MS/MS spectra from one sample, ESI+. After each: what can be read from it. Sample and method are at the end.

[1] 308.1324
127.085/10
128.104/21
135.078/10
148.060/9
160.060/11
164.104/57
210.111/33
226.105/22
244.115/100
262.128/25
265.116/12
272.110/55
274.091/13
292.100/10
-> Likely formula C12H21NO8 ([M+H]+, ion C12H22NO8+). Estimated probability 0.82. Retention 14.0 min. Energy setting: 22.
Peak assignments: 135.078 C9H11O+; 164.104 C10H14NO+; 210.111 C11H16NO3+ (loss of CH6O5); 226.105 C11H16NO4+ (loss of CH6O4); 244.115 C11H18NO5+ (loss of CH2O2 + H2O); 272.110 C12H18NO6+ (loss of 2 H2O); 292.100 C11H18NO8+ (loss of CH4)

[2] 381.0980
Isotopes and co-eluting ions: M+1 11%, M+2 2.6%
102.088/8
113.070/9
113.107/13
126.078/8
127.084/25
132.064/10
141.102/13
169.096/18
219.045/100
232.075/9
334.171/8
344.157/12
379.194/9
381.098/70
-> Likely formula C12H22O12 ([M+Na]+, ion C12H22NaO12+). Estimated probability 0.81. Retention 14.0 min. Energy setting: 28.
Peak assignments: 219.045 C6H12NaO7+; 381.098 C12H22NaO12+ (precursor)
Chance of each structure for C12H22O12 [M+Na]+: 0.25 Lactobionic acid, O=C(O)C(O)C(O)C(OC1OC(CO)C(O)C(O)C1O)C(O)CO; 0.05 melibionic acid, O=C(O)C(O)C(O)C(O)C(O)COC1OC(CO)C(O)C(O)C1O; 0.04 O=C(O)C(O)C(O)C(OC1OC(O)C(CO)C(O)C1O)C(O)CO; 0.66 none of these

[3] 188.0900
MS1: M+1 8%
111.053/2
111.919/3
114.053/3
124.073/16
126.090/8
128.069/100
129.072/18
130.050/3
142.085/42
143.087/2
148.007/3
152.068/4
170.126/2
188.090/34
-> Likely formula C8H13NO4 ([M+H]+, ion C8H14NO4+). A better scan would help confirm this. Estimated probability 0.77. Retention 14.0 min. Energy setting: 13.
Peak assignments: 126.090 C7H12NO+ (loss of CH2O3); 128.069 C6H10NO2+ (loss of C2H4O2); 142.085 C7H12NO2+ (loss of CH2O2); 188.090 C8H14NO4+ (precursor)

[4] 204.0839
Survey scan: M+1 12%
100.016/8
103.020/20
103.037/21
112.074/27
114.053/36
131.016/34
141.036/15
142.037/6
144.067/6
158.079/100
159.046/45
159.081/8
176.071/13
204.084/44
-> Losses from the precursor: CH2O2 to 158.079. Small ions: 158.079 C7H12NO3+, 114.053 C5H8NO2+. Retention 14.0 min. Energy setting: 14.

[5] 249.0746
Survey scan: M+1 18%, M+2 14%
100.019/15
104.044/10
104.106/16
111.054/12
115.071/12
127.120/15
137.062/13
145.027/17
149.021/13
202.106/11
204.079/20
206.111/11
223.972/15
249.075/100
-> Small ions: 111.054 C5H7N2O+, 104.106 C5H14NO+. Commonly read as 104.106 (choline), though other structures fit. Retention 14.0 min. Energy setting: 17.

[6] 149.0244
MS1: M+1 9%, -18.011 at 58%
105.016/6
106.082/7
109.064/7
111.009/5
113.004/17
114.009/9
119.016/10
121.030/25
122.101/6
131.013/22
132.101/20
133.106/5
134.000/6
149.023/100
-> Losses from the precursor: H2O to 131.013, CO to 121.030, 2 H2O to 113.004. Retention 14.0 min. Energy setting: 9.

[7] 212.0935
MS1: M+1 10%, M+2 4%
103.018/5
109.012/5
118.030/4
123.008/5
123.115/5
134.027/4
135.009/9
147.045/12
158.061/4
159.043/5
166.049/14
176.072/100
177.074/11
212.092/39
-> Losses from the precursor: 2 H2O to 176.072. Tentative formulas, best first: C7H18NO4S+, score 0.11. Retention 14.1 min. Energy setting: 14.5.

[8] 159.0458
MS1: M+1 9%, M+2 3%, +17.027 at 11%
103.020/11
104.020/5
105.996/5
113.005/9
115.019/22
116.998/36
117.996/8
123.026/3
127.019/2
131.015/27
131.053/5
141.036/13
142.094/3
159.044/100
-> Losses from the precursor: H2O to 141.036, C2H4 to 131.015, C3H6 to 116.998. Retention 14.1 min. Energy setting: 10.

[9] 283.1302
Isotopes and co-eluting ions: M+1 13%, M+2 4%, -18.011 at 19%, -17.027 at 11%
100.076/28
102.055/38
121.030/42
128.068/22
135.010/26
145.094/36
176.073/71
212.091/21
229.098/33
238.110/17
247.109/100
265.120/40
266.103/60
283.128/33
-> Likely formula C10H22N2O5S ([M+H]+, ion C10H23N2O5S+). Estimated probability 0.75. Retention 14.1 min. Energy setting: 20.
Peak assignments: 102.055 C4H8NO2+; 121.030 C4H9O2S+; 128.068 C6H10NO2+; 135.010 C4H7O3S+; 176.073 C7H14NO2S+; 229.098 C10H17N2O2S+ (loss of 3 H2O); 247.109 C10H19N2O3S+ (loss of 2 H2O); 266.103 C10H20NO5S+ (loss of NH3); 283.128 C10H23N2O5S+ (precursor)

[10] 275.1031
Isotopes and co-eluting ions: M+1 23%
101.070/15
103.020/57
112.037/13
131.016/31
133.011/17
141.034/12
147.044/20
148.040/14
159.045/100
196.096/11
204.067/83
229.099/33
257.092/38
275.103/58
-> Losses from the precursor: H2O to 257.092. Small ions: 101.070 C4H9N2O+. Retention 14.1 min. Energy setting: 20.

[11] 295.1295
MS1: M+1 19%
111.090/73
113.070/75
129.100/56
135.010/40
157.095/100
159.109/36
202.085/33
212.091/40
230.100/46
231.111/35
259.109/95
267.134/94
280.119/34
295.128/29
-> Losses from the precursor: CO to 267.134, 2 H2O to 259.109. Small ions: 113.070 C5H9N2O+, 111.090 C6H11N2+. Retention 14.1 min. Energy setting: 21.

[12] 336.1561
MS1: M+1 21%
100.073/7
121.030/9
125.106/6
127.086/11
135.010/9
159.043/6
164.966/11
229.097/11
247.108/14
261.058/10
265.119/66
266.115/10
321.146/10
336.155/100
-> Small ions: 127.086 C6H11N2O+, 125.106 C7H13N2+. Tentative formulas, best first: C15H23N5O2P+, score 0.09. Retention 14.1 min. Energy setting: 24.

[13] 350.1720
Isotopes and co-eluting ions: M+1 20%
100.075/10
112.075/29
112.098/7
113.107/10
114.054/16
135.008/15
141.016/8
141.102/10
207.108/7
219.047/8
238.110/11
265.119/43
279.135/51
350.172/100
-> Tentative formulas, best first: C22H24NO3+, score 0.60; C14H28N3O5S+, score 0.15. Top candidate: [M+H]+ of C22H23NO3. Assuming C22H24NO3+: fragments: 279.135 C19H19O2+, 265.119 C18H17O2+, 114.054 C5H8NO2+, 112.075 C6H10NO+, 100.075 C5H10NO+. Retention 14.1 min. Energy setting: 26.

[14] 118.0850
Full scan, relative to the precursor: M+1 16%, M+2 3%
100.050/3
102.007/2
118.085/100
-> Ion formula C5H12NO2+; adduct and structure open. A better scan would help confirm this. Retention 14.1 min. Energy setting: 7.

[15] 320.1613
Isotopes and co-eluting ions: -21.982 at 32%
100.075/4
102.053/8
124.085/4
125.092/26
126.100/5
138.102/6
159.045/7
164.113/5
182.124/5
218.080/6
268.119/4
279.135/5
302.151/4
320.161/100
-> Small ions: 102.053 C4H8NO2+, 100.075 C5H10NO+. Retention 14.1 min. Energy setting: 23.

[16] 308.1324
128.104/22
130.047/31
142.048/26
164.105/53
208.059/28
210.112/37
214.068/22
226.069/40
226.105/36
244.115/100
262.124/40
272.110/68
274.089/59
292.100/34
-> Best ion formula, uncertain: C12H22NO8+. Estimated probability 0.58. Retention 14.2 min. Energy setting: 22.
Peak assignments: 142.048 C6H8NO3+; 164.105 C10H14NO+; 208.059 C10H10NO4+; 214.068 C9H12NO5+ (loss of C3H10O3); 226.069 C10H12NO5+ (loss of C2H10O3); 226.105 C11H16NO4+ (loss of CH6O4); 244.115 C11H18NO5+ (loss of CH2O2 + H2O); 272.110 C12H18NO6+ (loss of 2 H2O); 274.089 C11H16NO7+ (loss of CH6O); 292.100 C11H18NO8+ (loss of CH4)

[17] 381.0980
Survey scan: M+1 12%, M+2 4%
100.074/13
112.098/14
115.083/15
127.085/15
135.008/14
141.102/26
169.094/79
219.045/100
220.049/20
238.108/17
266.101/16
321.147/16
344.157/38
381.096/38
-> Best ion formula, uncertain: C12H22NaO12+. A better scan would help confirm this. Some main peaks are unassigned, so the spectrum may be mixed. Retention 14.2 min. Energy setting: 28.

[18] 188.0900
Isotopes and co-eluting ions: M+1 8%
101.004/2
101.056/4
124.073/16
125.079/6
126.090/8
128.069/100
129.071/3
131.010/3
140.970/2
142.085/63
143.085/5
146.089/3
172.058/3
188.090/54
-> Losses from the precursor: CH2O2 to 142.085, C2H4O2 to 128.069. Tentative formulas, best first: C8H14NO4+, score 0.78. Top candidate: [M+H]+ of C8H13NO4. Assuming C8H14NO4+: fragment formulas: 142.085 C7H12NO2+, 128.069 C6H10NO2+, 126.090 C7H12NO+. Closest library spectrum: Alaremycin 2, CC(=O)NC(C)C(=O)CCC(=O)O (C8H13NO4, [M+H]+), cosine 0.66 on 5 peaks; too weak to name it. Retention 14.2 min. Energy setting: 13.

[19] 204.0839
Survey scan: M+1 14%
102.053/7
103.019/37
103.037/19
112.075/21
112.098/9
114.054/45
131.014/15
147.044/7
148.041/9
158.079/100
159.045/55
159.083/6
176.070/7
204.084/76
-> Likely formula C8H13NO5 ([M+H]+, ion C8H14NO5+). Likely class: Carboxylic acids and derivatives. Estimated probability 0.79. Retention 14.2 min. Energy setting: 14.
Peak assignments: 102.053 C4H8NO2+; 103.037 C4H7O3+; 112.075 C6H10NO+ (loss of C2H4O4); 114.054 C5H8NO2+ (loss of C3H6O3); 158.079 C7H12NO3+ (loss of CH2O2); 204.084 C8H14NO5+ (precursor)

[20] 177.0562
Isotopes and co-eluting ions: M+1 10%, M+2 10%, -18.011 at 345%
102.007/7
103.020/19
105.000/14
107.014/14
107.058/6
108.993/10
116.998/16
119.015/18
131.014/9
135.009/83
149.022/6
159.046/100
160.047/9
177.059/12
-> Probably not a sample metabolite as such: aluminium adduct ion, AlC5H12NO4+. Estimated probability 0.73. Retention 14.2 min. Energy setting: 11.7.

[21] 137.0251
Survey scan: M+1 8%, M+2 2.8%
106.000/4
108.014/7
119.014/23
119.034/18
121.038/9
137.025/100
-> Losses from the precursor: H2O to 119.014. Retention 14.2 min. Energy setting: 8.5.

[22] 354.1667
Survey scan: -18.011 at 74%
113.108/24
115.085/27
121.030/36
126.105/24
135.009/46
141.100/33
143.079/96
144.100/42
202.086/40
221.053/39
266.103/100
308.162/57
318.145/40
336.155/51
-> Losses from the precursor: H2O to 336.155, 2 H2O to 318.145. Retention 14.2 min. Energy setting: 26.

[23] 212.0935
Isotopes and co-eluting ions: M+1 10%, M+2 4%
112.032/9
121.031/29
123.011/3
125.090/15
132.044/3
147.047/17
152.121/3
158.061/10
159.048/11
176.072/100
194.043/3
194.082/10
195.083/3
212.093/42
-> Losses from the precursor: H2O to 194.082, 2 H2O to 176.072, 3 H2O to 158.061, C3H9NO2 to 121.031. Tentative formulas, best first: C7H18NO4S+, score 0.55. Top candidate: [M+H]+ of C7H17NO4S. Assuming C7H18NO4S+: peaks explained: 176.072 C7H14NO2S+, 147.047 C6H11O2S+, 121.031 C4H9O2S+. Retention 14.2 min. Energy setting: 14.5.

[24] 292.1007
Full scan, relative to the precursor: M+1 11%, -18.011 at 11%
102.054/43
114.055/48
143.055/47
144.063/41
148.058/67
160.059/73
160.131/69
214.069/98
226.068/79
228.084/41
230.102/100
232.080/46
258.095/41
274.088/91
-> Ion formula C11H18NO8+; adduct and structure open. Estimated probability 0.99. Retention 14.2 min. Energy setting: 20.9.
Peak assignments: 102.054 C4H8NO2+; 144.063 C6H10NO3+; 148.058 C5H10NO4+; 160.059 C6H10NO4+; 160.131 C8H18NO2+; 214.069 C9H12NO5+ (loss of C2H6O3); 226.068 C10H12NO5+ (loss of CH6O3); 228.084 C10H14NO5+ (loss of CH2O2 + H2O); 232.080 C9H14NO6+ (loss of C2H4O2)
Chance of each structure for C11H19NO9 [M+H-H2O]+: 0.05 O=C(O)CCC(NCC(=O)C(O)C(O)C(O)CO)C(=O)O; 0.05 O=CC(NC(CCC(=O)O)C(=O)O)C(O)C(O)C(O)CO; 0.90 none of these

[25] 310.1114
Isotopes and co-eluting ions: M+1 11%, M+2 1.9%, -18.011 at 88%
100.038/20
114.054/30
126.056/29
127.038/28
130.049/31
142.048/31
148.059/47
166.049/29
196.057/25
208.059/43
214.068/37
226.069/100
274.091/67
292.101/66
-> Likely formula C11H19NO9 ([M+H]+, ion C11H20NO9+). Estimated probability 0.87. Retention 14.2 min. Energy setting: 22.
Peak assignments: 100.038 C4H6NO2+; 114.054 C5H8NO2+; 127.038 C6H7O3+; 130.049 C5H8NO3+; 142.048 C6H8NO3+; 148.059 C5H10NO4+; 166.049 C8H8NO3+; 208.059 C10H10NO4+; 214.068 C9H12NO5+ (loss of C2H8O4); 226.069 C10H12NO5+ (loss of CH8O4)

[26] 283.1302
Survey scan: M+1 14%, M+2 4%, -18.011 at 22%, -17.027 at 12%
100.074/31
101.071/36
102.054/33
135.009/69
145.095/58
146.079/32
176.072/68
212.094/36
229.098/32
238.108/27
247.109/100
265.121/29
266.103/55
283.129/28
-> Likely formula C10H22N2O5S ([M+H]+, ion C10H23N2O5S+). Estimated probability 0.75. Retention 14.2 min. Energy setting: 20.
Peak assignments: 100.074 C5H10NO+; 101.071 C4H9N2O+; 102.054 C4H8NO2+; 145.095 C6H13N2O2+; 146.079 C6H12NO3+; 176.072 C7H14NO2S+; 229.098 C10H17N2O2S+ (loss of 3 H2O); 238.108 C9H20NO4S+ (loss of CH3NO); 247.109 C10H19N2O3S+ (loss of 2 H2O); 266.103 C10H20NO5S+ (loss of NH3); 283.129 C10H23N2O5S+ (precursor)

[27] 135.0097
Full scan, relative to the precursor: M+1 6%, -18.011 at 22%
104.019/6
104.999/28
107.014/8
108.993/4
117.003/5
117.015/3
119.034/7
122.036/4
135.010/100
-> Losses from the precursor: CO to 107.014, CH2O to 104.999. Retention 14.2 min. Energy setting: 8.

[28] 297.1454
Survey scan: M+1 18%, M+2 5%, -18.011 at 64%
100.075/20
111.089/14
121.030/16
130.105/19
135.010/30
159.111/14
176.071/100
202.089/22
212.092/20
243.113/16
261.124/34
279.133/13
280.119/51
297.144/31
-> Losses from the precursor: NH3 to 280.119, H2O to 279.133, 2 H2O to 261.124, 3 H2O to 243.113. Small ions: 159.111 C7H15N2O2+, 100.075 C5H10NO+. Retention 14.2 min. Energy setting: 21.

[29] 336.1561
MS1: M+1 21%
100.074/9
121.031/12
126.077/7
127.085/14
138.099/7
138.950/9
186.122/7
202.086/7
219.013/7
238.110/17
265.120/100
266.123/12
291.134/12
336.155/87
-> Losses from the precursor: CH3NO to 291.134. Small ions: 127.085 C6H11N2O+, 100.074 C5H10NO+. Tentative formulas, best first: C13H26N3O5S+, score 0.09. Retention 14.3 min. Energy setting: 24.

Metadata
Organism: Homo sapiens
Mass spectrometer: Agilent 6550 QTOF
Run details: clinical group: unexplained infertility; method: HILIC positive mode; material: follicular fluid; sample source: Follicular fluid; fertility status: UI
Title: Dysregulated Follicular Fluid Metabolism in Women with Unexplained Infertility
